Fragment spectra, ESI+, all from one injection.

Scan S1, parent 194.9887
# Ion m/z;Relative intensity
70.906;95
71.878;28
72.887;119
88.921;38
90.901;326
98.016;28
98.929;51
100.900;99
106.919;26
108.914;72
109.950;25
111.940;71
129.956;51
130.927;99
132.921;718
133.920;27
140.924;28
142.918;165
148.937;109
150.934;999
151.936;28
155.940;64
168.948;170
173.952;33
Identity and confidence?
Reads as inorganic or metal-containing ion. Estimated probability 0.80. RT 0.1 min.

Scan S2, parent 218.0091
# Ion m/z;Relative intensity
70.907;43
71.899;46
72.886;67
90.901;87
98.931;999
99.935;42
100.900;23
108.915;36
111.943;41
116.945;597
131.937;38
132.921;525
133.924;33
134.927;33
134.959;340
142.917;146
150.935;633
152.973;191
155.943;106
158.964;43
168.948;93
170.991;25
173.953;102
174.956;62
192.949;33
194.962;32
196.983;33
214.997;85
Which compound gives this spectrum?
Reads as inorganic or metal-containing ion. Estimated probability 0.80. RT 0.2 min.

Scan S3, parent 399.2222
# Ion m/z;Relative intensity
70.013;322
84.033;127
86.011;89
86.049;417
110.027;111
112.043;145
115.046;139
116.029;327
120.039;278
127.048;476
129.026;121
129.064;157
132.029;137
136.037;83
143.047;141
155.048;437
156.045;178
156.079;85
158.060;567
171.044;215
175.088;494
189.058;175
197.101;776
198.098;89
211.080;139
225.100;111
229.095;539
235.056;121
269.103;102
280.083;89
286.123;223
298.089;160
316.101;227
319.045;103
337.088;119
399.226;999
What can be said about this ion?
Ranked ion formulas (unconfirmed): C16H32N4NaO6+, score 0.09. RT 1.3 min.

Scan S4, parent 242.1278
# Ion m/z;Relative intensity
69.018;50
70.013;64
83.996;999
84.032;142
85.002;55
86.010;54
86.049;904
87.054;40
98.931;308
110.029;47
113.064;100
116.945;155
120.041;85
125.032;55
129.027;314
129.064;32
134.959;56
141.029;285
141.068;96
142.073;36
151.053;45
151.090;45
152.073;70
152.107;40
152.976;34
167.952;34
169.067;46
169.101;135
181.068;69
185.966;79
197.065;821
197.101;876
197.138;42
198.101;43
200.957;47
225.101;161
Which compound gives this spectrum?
Mass differences fit NH3 to 225.101. Fragments with one fitting formula: 169.101 C13H13+. RT 1.3 min.

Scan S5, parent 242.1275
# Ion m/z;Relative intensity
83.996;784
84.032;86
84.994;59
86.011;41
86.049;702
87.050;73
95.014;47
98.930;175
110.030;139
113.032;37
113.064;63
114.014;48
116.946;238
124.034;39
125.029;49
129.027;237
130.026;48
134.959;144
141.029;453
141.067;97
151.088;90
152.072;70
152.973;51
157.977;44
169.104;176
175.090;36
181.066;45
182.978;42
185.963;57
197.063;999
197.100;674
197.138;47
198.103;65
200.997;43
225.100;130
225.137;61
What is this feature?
Mass differences fit NH3 to 225.100. RT 1.3 min.

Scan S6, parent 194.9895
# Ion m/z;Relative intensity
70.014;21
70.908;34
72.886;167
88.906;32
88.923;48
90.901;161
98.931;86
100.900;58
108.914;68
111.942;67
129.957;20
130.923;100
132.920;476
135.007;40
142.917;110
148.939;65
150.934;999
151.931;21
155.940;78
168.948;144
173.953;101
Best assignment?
Reads as inorganic or metal-containing ion. Estimated probability 0.80. RT 0.1 min.

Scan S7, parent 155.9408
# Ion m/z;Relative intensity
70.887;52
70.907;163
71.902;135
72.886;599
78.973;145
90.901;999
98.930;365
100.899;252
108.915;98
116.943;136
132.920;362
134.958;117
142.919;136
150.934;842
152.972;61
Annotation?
Reads as inorganic or metal-containing ion. Estimated probability 0.80. RT 0.2 min.

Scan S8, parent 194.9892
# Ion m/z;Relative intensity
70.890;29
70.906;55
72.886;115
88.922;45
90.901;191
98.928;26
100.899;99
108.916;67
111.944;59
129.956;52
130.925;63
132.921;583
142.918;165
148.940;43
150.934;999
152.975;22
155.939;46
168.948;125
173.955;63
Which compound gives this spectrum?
Reads as inorganic or metal-containing ion. Estimated probability 0.80. RT 0.1 min.

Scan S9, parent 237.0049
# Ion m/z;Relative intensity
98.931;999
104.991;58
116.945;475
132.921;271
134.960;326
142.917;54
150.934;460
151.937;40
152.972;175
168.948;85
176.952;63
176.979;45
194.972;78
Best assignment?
Reads as inorganic or metal-containing ion. Estimated probability 0.80. RT 0.2 min.

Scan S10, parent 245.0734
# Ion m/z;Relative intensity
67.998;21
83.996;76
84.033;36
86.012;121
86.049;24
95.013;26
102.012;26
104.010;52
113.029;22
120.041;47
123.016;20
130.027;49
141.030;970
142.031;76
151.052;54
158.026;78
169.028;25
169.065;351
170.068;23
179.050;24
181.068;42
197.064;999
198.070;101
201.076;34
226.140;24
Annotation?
Ranked ion formulas (unconfirmed): C10H11F2N2O3+, score 0.18. RT 1.1 min.

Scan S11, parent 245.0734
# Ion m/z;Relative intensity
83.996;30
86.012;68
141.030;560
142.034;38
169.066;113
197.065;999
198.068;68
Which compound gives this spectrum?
Ranked ion formulas (unconfirmed): C10H11F2N2O3+, score 0.18. RT 1.1 min.

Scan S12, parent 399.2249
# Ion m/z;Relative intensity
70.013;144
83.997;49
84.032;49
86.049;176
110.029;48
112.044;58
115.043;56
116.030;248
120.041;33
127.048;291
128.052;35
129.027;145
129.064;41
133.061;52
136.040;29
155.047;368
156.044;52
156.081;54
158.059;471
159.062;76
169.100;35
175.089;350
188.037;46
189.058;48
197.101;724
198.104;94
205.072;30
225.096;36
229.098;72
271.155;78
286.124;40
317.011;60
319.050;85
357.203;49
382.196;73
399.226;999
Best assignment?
Mass differences fit NH3 to 382.196. Fragments with one fitting formula: 156.081 C11H10N+. RT 1.1 min.

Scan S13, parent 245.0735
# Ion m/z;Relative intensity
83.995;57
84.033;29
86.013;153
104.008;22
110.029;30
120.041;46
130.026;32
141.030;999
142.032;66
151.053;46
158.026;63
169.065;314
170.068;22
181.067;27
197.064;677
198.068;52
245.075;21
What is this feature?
Ranked ion formulas (unconfirmed): C10H11F2N2O3+, score 0.18. RT 1.1 min.

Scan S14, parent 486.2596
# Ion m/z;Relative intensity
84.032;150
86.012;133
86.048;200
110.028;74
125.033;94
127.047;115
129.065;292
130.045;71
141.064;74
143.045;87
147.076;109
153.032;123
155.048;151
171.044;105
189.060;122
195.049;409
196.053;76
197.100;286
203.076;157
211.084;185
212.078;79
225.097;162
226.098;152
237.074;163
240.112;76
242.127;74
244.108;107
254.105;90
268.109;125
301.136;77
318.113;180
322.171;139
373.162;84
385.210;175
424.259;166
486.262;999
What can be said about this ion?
Not annotated. RT 1.3 min.

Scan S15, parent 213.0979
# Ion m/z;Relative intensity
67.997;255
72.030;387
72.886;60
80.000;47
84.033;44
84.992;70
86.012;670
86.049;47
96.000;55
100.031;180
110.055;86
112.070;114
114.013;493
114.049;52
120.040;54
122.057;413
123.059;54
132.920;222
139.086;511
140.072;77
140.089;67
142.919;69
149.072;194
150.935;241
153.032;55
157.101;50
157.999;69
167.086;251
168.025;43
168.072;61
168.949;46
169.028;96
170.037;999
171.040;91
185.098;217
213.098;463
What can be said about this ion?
Fragments with one fitting formula: 140.072 C7H10NO2+. RT 1.0 min.

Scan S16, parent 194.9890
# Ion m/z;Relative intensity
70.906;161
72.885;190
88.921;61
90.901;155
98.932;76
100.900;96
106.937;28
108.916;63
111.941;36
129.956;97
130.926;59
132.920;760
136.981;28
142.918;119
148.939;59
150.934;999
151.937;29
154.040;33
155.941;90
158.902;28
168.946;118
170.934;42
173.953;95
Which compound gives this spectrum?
Reads as inorganic or metal-containing ion. Estimated probability 0.80. RT 0.1 min.

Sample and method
Sample origin: Photobacterium galatheae
Acquired on: impact HD
Strain: DSM 100496
Extract: methanol
Setting: growth temperature 28 C
Medium: DSMZ medium 1
Study: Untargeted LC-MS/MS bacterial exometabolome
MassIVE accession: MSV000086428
